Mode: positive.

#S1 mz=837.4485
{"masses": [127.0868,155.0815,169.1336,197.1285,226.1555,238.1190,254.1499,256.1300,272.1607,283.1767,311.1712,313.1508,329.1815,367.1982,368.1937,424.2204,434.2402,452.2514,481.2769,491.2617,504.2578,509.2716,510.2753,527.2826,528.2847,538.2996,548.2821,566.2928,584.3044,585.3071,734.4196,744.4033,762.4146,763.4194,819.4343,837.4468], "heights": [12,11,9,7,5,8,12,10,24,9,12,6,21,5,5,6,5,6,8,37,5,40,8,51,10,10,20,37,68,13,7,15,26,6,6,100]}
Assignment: Mass differences fit C2H5NO2 to 762.4146. By mass alone: 169.1336 C9H17N2O+, 155.0815 C7H11N2O2+, 127.0868 C6H11N2O+. Formula: undetermined. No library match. It comes off at 136 s.

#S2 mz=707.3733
{"masses": [116.0706,127.0866,155.0815,171.0763,173.0923,250.1550,268.1295,286.1397,325.1508,325.1875,376.2345,383.1927,384.1960,394.2451,422.2039,422.2403,440.2140,441.2176,535.2861,592.3098,707.3747], "heights": [4,12,14,4,6,5,7,36,13,3,3,100,13,12,3,14,39,6,4,11,64], "annotation": ["","C6H11N2O+","C7H11N2O2+","C7H11N2O3+","C7H13N2O3+","C13H20N3O2+","C12H18N3O4+","C12H20N3O5+","","","","","","","","","C19H30N5O7+","","C25H39N6O7+","","C32H51N8O10+ (precursor)"]}
Assignment: Likely formula C32H50N8O10 ([M+H]+, ion C32H51N8O10+). Confidence 0.90. It comes off at 129 s.

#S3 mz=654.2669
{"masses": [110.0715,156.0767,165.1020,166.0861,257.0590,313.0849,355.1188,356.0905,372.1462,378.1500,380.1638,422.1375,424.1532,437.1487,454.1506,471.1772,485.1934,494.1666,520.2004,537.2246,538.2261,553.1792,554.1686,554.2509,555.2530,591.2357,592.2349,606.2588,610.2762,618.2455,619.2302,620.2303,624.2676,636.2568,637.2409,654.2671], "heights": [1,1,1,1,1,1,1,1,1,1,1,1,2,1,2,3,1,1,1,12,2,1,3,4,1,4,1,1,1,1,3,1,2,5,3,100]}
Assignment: Mass differences fit NH3 to 637.2409, H2O to 636.2568, H2O + NH3 to 619.2302, 2 H2O to 618.2455. By mass alone: 156.0767 C6H10N3O2+, 110.0715 C5H8N3+. Ranked ion formulas (unconfirmed): C34H44N3O6S2+ 0.39; C33H40N3O11+ 0.33; C36H41NNaO9+ 0.20. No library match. It comes off at 134 s.

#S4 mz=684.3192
{"masses": [116.0705,128.1070,129.1022,145.0494,148.0602,183.1489,185.1650,198.1126,199.1804,209.1648,211.1440,212.1283,213.1229,213.1598,227.1755,228.1793,237.1601,247.1289,255.1704,256.1737,263.1752,283.2017,289.1390,291.1699,293.1859,307.1285,311.1966,321.1804,325.1391,355.1499,360.2128,402.2232,438.2248,439.2271,450.2235,468.2352], "heights": [7,34,5,5,15,7,26,16,8,9,16,7,5,28,100,7,22,16,80,6,24,7,7,27,11,5,50,5,7,6,6,16,39,6,11,8], "annotation": ["C5H10NO2+","C7H14NO+","C6H13N2O+","C6H9O4+","C5H10NO4+","C10H19N2O+","C10H21N2O+","C10H16NO3+","C11H23N2O+","C12H21N2O+","C11H19N2O2+","C11H18NO3+","C10H17N2O3+","C11H21N2O2+","C12H23N2O2+","","C13H21N2O2+","C10H19N2O5+","C13H23N2O3+","","C15H23N2O2+","C15H27N2O3+","C12H21N2O6+","C16H23N2O3+","C16H25N2O3+","C15H19N2O5+","C16H27N2O4+","C17H25N2O4+","C15H21N2O6+","C16H23N2O7+","C16H30N3O6+","C18H32N3O7+","C21H32N3O7+","","C22H32N3O7+","C22H34N3O8+"]}
Assignment: Best ion formula, uncertain: C29H46N7O12+. Another ion of the same compound would help confirm this. Confidence 0.63. It comes off at 146 s.

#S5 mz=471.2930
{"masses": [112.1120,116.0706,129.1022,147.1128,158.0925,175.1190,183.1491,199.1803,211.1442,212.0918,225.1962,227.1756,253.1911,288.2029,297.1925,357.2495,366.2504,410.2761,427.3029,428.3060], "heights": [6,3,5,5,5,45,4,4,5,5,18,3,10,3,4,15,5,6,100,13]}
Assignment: Mass differences fit CO2 to 427.3029. By mass alone: 112.1120 C7H14N+. Formula: undetermined. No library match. It comes off at 136 s.

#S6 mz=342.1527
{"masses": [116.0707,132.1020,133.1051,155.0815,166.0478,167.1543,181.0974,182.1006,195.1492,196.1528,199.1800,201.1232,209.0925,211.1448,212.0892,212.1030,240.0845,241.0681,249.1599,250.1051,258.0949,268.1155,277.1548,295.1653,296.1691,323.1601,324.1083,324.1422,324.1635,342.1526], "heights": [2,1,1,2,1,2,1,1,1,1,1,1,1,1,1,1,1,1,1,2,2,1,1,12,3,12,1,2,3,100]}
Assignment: The ion is C14H25NNaO7+. Another ion of the same compound would help confirm this. It comes off at 139 s.

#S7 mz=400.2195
{"masses": [102.0549,112.0869,116.0705,126.0914,129.1023,154.0865,156.0768,171.1127,175.1190,189.1232,208.0611,226.1184,229.1544,231.1706,234.0879,241.1296,242.1328,243.1337,252.0977,252.1708,269.1245,269.1478,270.1271,270.1430,270.1810,287.1350,288.1390,288.2027,291.0428,319.0382,383.1946,400.2193], "heights": [1,3,3,1,4,2,1,2,1,1,1,4,1,2,1,29,2,1,2,1,11,1,1,1,1,25,2,2,4,1,1,100], "annotation": ["","C5H10N3+","C5H10NO2+","","C6H13N2O+","C8H12NO2+","","C8H15N2O2+","","","","C10H16N3O3+","","C11H23N2O3+","","C10H17N4O3+","","","C11H14N3O4+","C13H22N3O2+","C11H17N4O4+","","","","C13H24N3O3+","C11H19N4O5+","","C12H26N5O3+","","","","C17H30N5O6+ (precursor)"]}
Assignment: Best ion formula, uncertain: C17H30N5O6+. Another ion of the same compound would help confirm this. Confidence 0.85. It comes off at 129 s.

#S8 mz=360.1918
{"masses": [102.0550,104.0529,116.0706,120.0808,126.0551,132.1019,133.0318,145.0496,150.0584,183.1129,185.1651,201.1234,211.1079,217.1337,218.1372,229.1185,242.0660,243.1341,245.1286,246.0772,246.1321,247.1290,263.1391,264.1424,360.1917], "heights": [11,9,20,7,3,8,9,6,30,22,4,13,3,100,8,8,6,3,34,11,3,7,41,3,7], "annotation": ["C4H8NO2+","","C5H10NO2+","C8H10N+","","C6H14NO2+","","C6H9O4+","","C9H15N2O2+","C10H21N2O+","C9H17N2O3+","","C13H17N2O+","","C10H17N2O4+","","","C14H17N2O2+","C13H12NO4+","","","C14H19N2O3+","","C19H26N3O4+ (precursor)"]}
Assignment: Tentatively Pro-Pro-Phe, O=C(O)C(Cc1ccccc1)NC(=O)C1CCCN1C(=O)C1CCCN1 or a related isomer (C19H25N3O4, [M+H]+). Class: Polypeptides. Confidence 0.50. It comes off at 132 s.
Possible structures for C19H25N3O4 [M+H]+ (probability): Pro-Pro-Phe, O=C(O)C(Cc1ccccc1)NC(=O)C1CCCN1C(=O)C1CCCN1: 0.50; Pro-Phe-Pro, O=C(NC(Cc1ccccc1)C(=O)N1CCCC1C(=O)O)C1CCCN1: 0.07; Phe-Pro-Pro, NC(Cc1ccccc1)C(=O)N1CCCC1C(=O)N1CCCC1C(=O)O: 0.03; not listed: 0.40

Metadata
Organism or sample type: Streptomyces sp. OK885
Mass spectrometer: Q Exactive
Method: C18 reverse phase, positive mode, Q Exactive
Extract: methanol-water (1:1)
Material: culture supernatant
Strain: Streptomyces sp. OK885
Medium: R2A
Study: Populus trees 153 microbial isolates
